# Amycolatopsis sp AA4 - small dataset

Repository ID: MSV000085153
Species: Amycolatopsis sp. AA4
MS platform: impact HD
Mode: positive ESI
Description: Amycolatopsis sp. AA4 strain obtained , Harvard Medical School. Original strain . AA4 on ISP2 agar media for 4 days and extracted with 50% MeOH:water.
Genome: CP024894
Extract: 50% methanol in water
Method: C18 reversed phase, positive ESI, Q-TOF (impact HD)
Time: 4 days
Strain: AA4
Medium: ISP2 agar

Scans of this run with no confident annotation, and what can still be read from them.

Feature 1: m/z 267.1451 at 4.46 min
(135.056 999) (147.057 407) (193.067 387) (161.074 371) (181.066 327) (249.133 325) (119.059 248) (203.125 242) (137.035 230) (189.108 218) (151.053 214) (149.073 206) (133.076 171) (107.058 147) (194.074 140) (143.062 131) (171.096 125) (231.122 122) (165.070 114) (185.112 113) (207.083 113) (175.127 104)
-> Losses from the precursor: H2O to 249.133. Small ions: 133.076 C8H9N2+.

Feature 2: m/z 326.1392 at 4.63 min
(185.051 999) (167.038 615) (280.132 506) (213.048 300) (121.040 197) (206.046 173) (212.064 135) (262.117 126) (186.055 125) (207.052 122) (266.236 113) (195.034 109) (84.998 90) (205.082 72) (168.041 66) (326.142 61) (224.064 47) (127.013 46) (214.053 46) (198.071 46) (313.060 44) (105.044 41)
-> Likely formula C19H19NO4 ([M+H]+, ion C19H20NO4+). Some main peaks are unassigned, so the spectrum may be mixed.

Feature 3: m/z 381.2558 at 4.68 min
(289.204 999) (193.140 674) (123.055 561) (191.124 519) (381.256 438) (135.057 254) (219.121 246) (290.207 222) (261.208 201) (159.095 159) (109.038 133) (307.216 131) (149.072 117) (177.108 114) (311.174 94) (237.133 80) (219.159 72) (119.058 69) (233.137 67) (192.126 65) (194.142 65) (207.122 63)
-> No annotation.

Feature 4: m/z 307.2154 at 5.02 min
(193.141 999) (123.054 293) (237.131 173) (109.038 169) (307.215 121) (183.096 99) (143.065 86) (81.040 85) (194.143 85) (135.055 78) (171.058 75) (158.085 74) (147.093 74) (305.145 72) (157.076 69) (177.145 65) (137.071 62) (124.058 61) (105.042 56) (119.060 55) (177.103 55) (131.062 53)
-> Small ions: 157.076 C10H9N2+, 119.060 C7H7N2+.

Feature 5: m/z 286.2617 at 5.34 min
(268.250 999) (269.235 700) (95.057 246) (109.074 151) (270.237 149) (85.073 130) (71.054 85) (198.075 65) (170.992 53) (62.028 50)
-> Losses from the precursor: NH3 to 269.235, H2O to 268.250.

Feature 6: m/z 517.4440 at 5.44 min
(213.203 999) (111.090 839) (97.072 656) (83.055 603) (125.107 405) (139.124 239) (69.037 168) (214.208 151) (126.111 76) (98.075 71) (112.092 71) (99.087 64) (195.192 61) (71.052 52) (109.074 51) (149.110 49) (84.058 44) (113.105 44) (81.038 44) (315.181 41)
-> Small ions: 139.124 C8H15N2+, 125.107 C7H13N2+.

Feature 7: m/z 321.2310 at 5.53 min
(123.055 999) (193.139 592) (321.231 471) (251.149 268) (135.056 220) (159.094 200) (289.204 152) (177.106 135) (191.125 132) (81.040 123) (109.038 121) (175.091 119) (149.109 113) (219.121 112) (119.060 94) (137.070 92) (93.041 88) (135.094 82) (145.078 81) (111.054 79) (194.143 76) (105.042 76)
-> Losses from the precursor: CH4O to 289.204. Small ions: 119.060 C7H7N2+.

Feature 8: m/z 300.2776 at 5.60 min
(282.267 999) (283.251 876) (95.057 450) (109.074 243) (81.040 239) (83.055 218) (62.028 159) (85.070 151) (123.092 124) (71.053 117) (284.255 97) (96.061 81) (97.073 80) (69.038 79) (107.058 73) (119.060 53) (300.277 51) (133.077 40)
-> Losses from the precursor: NH3 to 283.251, H2O to 282.267.
